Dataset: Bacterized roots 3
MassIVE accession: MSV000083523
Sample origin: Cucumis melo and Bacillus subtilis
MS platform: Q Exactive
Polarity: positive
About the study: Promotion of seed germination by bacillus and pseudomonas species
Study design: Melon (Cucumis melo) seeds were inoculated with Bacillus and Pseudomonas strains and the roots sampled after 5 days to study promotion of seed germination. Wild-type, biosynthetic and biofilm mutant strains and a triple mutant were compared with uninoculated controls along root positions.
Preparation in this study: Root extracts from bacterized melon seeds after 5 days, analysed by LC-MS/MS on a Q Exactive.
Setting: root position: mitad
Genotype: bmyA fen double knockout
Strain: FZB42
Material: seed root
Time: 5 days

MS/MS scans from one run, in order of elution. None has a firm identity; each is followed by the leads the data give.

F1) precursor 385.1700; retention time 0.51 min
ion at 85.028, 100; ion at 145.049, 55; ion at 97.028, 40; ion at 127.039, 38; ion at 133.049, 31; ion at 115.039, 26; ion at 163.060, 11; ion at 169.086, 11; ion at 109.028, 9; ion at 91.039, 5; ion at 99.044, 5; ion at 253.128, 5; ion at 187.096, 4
Ion C15H29O11+, likely [M+H]+ of C15H28O11; structure open.
Fragment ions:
m/z 85.028 C4H5O2+
m/z 91.039 C3H7O3+
m/z 97.028 C5H5O2+
m/z 99.044 C5H7O2+
m/z 109.028 C6H5O2+
m/z 115.039 C5H7O3+
m/z 127.039 C6H7O3+
m/z 133.049 C5H9O4+
m/z 145.049 C6H9O4+
m/z 163.060 C6H11O5+
m/z 169.086 C9H13O3+
m/z 187.096 C9H15O4+
m/z 253.128 C10H21O7+

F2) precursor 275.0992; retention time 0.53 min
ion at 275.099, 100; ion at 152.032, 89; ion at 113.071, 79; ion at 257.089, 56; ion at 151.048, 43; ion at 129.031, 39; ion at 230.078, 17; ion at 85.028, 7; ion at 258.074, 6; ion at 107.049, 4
Best ion formula, uncertain: C12H16N2NaO4+.
Ranked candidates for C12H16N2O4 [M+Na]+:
0.21 NC(CCC(=O)NCc1ccccc1O)C(=O)O
0.10 NC(CCC(=O)NCc1ccc(O)cc1)C(=O)O
0.69 something else
Fragment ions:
m/z 85.028 C4H5O2+
m/z 107.049 C7H7O+
m/z 113.071 C5H9N2O+
m/z 129.031 C7H6NaO+
m/z 151.048 C5H8N2NaO2+
m/z 152.032 C5H7NNaO3+
m/z 230.078 C11H13NNaO3+
m/z 257.089 C12H14N2NaO3+
m/z 258.074 C12H13NNaO4+
m/z 275.099 C12H16N2NaO4+ (precursor)

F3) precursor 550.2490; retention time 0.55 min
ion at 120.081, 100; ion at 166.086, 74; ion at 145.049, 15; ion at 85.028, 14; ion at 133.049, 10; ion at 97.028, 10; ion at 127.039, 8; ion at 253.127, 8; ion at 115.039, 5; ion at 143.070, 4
Ranked ion formulas (unconfirmed): C24H40NO13+, score 0.86. If right, neutral C24H36O13, [M+NH4]+. Assuming C24H40NO13+: fragments: 253.127 C10H21O7+, 166.086 C9H12NO2+, 145.049 C6H9O4+, 143.070 C7H11O3+, 133.049 C5H9O4+, 127.039 C6H7O3+, 115.039 C5H7O3+, 97.028 C5H5O2+, 85.028 C4H5O2+.

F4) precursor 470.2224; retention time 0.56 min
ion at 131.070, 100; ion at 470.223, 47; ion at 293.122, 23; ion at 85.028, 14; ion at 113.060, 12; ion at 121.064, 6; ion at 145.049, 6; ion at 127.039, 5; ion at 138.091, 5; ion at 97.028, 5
Ion C19H36NO12+, likely [M+NH4]+ of C19H32O12; structure open.
Fragment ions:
m/z 85.028 C4H5O2+
m/z 97.028 C5H5O2+
m/z 113.060 C6H9O2+
m/z 121.064 C8H9O+
m/z 127.039 C6H7O3+
m/z 131.070 C6H11O3+
m/z 145.049 C6H9O4+
m/z 293.122 C12H21O8+
m/z 470.223 C19H36NO12+ (precursor)

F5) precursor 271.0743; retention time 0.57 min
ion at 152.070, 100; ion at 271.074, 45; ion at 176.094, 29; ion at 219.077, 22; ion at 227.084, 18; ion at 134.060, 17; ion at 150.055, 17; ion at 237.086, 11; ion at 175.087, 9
Tentatively Cc1ncc(CO)c(C2NC(C(=O)O)CS2)c1O (C11H14N2O4S, [M+H]+). Likely class: Carboxylic acids and derivatives.
Ranked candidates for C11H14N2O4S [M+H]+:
0.55 Cc1ncc(CO)c(C2NC(C(=O)O)CS2)c1O
0.07 Cc1ncc(CO)c(C=NC(CS)C(=O)O)c1O (in silico)
0.38 something else
Fragment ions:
m/z 134.060 C8H8NO+
m/z 150.055 C8H8NO2+
m/z 152.070 C8H10NO2+
m/z 175.087 C10H11N2O+
m/z 176.094 C10H12N2O+•
m/z 219.077 C11H11N2O3+
m/z 227.084 C10H15N2O2S+
m/z 237.086 C11H13N2O4+
m/z 271.074 C11H15N2O4S+ (precursor)

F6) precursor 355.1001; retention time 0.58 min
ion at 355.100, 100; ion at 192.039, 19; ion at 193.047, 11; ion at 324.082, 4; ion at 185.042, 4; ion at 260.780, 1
Tentatively Leonuriside A, COc1cc(O)cc(OC)c1OC1OC(CO)C(O)C(O)C1O or a related isomer (C14H20O9, [M+Na]+). Likely class: Organooxygen compounds.
Ranked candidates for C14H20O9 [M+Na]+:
0.32 Leonuriside A, COc1cc(O)cc(OC)c1OC1OC(CO)C(O)C(O)C1O
0.16 Koaburaside, COc1cc(OC2OC(CO)C(O)C(O)C2O)cc(OC)c1O
0.52 something else
Fragment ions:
m/z 185.042 C6H10NaO5+
m/z 192.039 C8H9NaO4+•
m/z 193.047 C8H10NaO4+
m/z 324.082 C13H17NaO8+•
m/z 355.100 C14H20NaO9+ (precursor)

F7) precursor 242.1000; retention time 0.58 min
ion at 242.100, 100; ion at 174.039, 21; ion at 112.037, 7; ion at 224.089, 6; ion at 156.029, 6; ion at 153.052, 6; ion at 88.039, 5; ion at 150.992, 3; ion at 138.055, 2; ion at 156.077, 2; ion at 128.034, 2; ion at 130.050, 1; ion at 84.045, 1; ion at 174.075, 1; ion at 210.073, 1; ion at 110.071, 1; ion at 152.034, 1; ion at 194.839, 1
Ion formula C9H17NNaO5+; adduct and structure open.

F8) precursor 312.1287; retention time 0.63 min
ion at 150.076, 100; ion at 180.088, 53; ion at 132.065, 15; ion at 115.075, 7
Mass differences fit C5H8O4 to 180.088, C6H10O5 to 150.076, C6H12O6 to 132.065. By mass alone: 132.065 C5H10NO3+. Ranked ion formulas (unconfirmed): C12H26NO4S2+, score 0.08.

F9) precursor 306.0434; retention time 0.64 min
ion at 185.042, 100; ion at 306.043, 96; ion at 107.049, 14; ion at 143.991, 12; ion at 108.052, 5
Likely CN(C)C(=S)SC1OC(CO)C(O)C(O)C1O (C9H17NO5S2, [M+Na]+).
Ranked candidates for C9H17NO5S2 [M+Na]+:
0.74 CN(C)C(=S)SC1OC(CO)C(O)C(O)C1O
0.26 something else
Fragment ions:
m/z 107.049 C7H7O+
m/z 143.991 C3H7NNaS2+
m/z 306.043 C9H17NNaO5S2+ (precursor)

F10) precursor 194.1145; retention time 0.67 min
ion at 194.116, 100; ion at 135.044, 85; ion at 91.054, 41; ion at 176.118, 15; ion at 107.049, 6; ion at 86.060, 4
Best ion formula, uncertain: C11H16NO2+.
Fragment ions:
m/z 86.060 C4H8NO+
m/z 91.054 C7H7+
m/z 107.049 C7H7O+
m/z 135.044 C8H7O2+
m/z 194.116 C11H16NO2+ (precursor)

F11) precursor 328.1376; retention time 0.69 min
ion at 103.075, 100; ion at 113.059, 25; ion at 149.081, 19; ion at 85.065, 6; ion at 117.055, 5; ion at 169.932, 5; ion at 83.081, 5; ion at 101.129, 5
By mass alone: 117.055 C5H9O3+, 85.065 C5H9O+. Ranked ion formulas (unconfirmed): C15H22NO7+, score 0.46.

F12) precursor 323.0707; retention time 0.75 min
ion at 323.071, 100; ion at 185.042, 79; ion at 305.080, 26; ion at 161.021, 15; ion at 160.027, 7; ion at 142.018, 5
Best ion formula, uncertain: C9H20N2NaO5S2+. This ion alone may not settle the call.

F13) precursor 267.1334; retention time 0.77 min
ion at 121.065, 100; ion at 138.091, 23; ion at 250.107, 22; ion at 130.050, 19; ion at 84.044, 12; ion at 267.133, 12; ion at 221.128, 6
Likely gamma-glutamyltyramine, NC(CCC(=O)NCCc1ccc(O)cc1)C(=O)O (C13H18N2O4, [M+H]+). Likely class: Carboxylic acids and derivatives.
Ranked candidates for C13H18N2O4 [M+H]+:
0.72 gamma-glutamyltyramine, NC(CCC(=O)NCCc1ccc(O)cc1)C(=O)O
0.03 NC(=O)CCC(NCCc1ccc(O)cc1)C(=O)O
0.25 something else
Fragment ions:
m/z 84.044 C4H6NO+
m/z 121.065 C8H9O+
m/z 130.050 C5H8NO3+
m/z 138.091 C8H12NO+
m/z 221.128 C12H17N2O2+
m/z 250.107 C13H16NO4+
m/z 267.133 C13H19N2O4+ (precursor)

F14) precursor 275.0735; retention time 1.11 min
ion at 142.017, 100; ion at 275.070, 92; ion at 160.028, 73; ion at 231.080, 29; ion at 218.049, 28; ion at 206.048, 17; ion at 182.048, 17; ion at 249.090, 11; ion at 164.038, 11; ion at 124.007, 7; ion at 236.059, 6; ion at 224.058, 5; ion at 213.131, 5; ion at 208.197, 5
Reads as calcium adduct ion (CaC15H13N3+).

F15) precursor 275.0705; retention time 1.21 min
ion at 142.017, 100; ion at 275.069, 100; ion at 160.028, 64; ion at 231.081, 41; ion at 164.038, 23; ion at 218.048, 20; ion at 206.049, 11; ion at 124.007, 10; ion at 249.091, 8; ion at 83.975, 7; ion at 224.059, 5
Reads as calcium adduct ion (CaC12H15N2O3+).

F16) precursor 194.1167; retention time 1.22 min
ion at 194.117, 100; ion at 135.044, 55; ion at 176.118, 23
Best ion formula, uncertain: C11H16NO2+.
Fragment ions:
m/z 135.044 C8H7O2+
m/z 194.117 C11H16NO2+ (precursor)

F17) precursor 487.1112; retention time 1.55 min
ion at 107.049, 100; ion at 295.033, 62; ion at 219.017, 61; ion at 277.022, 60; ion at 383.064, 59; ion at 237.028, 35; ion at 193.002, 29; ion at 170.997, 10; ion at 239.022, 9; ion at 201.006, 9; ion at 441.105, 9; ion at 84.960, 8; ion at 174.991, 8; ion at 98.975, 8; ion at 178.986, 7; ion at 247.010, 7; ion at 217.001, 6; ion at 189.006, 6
Ranked ion formulas (unconfirmed): C18H23N4O10S+, score 0.11; C20H24ClN2O10+, score 0.10.

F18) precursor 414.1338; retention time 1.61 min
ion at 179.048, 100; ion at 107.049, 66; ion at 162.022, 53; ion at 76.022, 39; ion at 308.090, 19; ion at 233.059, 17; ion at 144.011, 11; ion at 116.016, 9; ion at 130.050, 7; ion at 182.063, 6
Tentatively S-(4-Hydroxybenzyl)glutathione, NC(CCC(=O)NC(CSCc1ccc(O)cc1)C(=O)NCC(=O)O)C(=O)O or a related isomer (C17H23N3O7S, [M+H]+).
Ranked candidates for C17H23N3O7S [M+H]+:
0.17 S-(4-Hydroxybenzyl)glutathione, NC(CCC(=O)NC(CSCc1ccc(O)cc1)C(=O)NCC(=O)O)C(=O)O
0.03 NC(CCC(=O)NC(CSCc1ccccc1O)C(=O)NCC(=O)O)C(=O)O
0.80 something else
Fragment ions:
m/z 76.022 C2H6NS+
m/z 107.049 C7H7O+
m/z 116.016 C4H6NOS+
m/z 130.050 C5H8NO3+
m/z 144.011 C5H6NO2S+
m/z 162.022 C5H8NO3S+
m/z 182.063 C9H12NOS+
m/z 308.090 C10H18N3O6S+

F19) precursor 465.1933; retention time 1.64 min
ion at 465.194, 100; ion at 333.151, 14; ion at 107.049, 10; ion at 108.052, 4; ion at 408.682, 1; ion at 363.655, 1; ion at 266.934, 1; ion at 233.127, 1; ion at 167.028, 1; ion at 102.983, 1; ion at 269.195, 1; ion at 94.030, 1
Ion C18H34NaO12+, likely [M+Na]+ of C18H34O12; structure open. This ion alone may not settle the call.
Fragment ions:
m/z 107.049 C7H7O+
m/z 333.151 C13H26NaO8+
m/z 465.194 C18H34NaO12+ (precursor)

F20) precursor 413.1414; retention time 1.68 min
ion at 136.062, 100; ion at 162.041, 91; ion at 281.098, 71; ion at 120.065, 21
Likely N6-Threonylcarbamoyladenosine, CC(O)C(NC(=O)Nc1ncnc2c1ncn2C1OC(CO)C(O)C1O)C(=O)O (C15H20N6O8, [M+H]+). Likely class: Purine nucleosides.
Ranked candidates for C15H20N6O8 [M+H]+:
0.76 N6-Threonylcarbamoyladenosine, CC(O)C(NC(=O)Nc1ncnc2c1ncn2C1OC(CO)C(O)C1O)C(=O)O
0.24 something else
Fragment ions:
m/z 120.065 C4H10NO3+
m/z 136.062 C5H6N5+ protonated adenine
m/z 162.041 C6H4N5O+
m/z 281.098 C10H13N6O4+

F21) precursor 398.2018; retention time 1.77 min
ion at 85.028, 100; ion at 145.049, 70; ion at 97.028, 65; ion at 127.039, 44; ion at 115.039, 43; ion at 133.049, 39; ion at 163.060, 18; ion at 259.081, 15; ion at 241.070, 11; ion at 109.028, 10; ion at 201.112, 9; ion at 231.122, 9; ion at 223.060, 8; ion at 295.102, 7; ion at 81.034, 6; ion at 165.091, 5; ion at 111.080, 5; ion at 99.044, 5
Tentatively C=C(C)CCOC1OC(COC2OCC(O)C(O)C2O)C(O)C(O)C1O or a related isomer (C16H28O10, [M+NH4]+).
Ranked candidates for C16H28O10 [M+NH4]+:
0.08 C=C(C)CCOC1OC(COC2OCC(O)C(O)C2O)C(O)C(O)C1O
0.05 C=C(C)CCOC1OC(COC2OC(CO)C(O)C2O)C(O)C(O)C1O
0.05 CCC=CCOC1OC(COC2OCC(O)C(O)C2O)C(O)C(O)C1O
0.82 something else
Fragment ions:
m/z 81.034 C5H5O+
m/z 85.028 C4H5O2+
m/z 97.028 C5H5O2+
m/z 99.044 C5H7O2+
m/z 109.028 C6H5O2+
m/z 111.080 C7H11O+
m/z 115.039 C5H7O3+
m/z 127.039 C6H7O3+
m/z 133.049 C5H9O4+
m/z 145.049 C6H9O4+
m/z 163.060 C6H11O5+
m/z 165.091 C10H13O2+
m/z 201.112 C10H17O4+
m/z 231.122 C11H19O5+
m/z 295.102 C11H19O9+

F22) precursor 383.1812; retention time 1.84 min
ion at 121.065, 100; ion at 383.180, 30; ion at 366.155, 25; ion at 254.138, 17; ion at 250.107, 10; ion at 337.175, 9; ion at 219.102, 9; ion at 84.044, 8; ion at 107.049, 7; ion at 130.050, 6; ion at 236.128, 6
Ion C18H27N2O7+, likely [M+H]+ of C18H26N2O7; structure open. Likely class: Carboxylic acids and derivatives.
Fragment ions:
m/z 84.044 C4H6NO+
m/z 107.049 C7H7O+
m/z 121.065 C8H9O+
m/z 130.050 C5H8NO3+
m/z 219.102 C13H15O3+
m/z 236.128 C13H18NO3+
m/z 250.107 C13H16NO4+
m/z 254.138 C13H20NO4+
m/z 337.175 C17H25N2O5+
m/z 366.155 C18H24NO7+
m/z 383.180 C18H27N2O7+ (precursor)

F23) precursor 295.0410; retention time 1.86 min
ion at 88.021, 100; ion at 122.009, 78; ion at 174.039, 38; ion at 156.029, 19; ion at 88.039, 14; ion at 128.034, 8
Best ion formula, uncertain: C9H15N2O5S2+. This ion alone may not settle the call.
Fragment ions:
m/z 88.021 C3H6NS+
m/z 88.039 C3H6NO2+
m/z 128.034 C5H6NO3+
m/z 156.029 C6H6NO4+

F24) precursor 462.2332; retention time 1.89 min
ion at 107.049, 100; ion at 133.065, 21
Best ion formula, uncertain: C21H36NO10+. This scan alone may not settle the call.
Fragment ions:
m/z 107.049 C7H7O+
m/z 133.065 C9H9O+

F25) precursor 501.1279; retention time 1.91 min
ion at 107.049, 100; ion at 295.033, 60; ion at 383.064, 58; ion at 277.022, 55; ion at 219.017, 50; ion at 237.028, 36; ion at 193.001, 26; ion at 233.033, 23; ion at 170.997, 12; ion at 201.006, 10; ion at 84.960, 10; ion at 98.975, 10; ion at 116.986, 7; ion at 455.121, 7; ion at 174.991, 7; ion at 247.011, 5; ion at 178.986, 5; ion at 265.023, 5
Likely metal adduct ion.
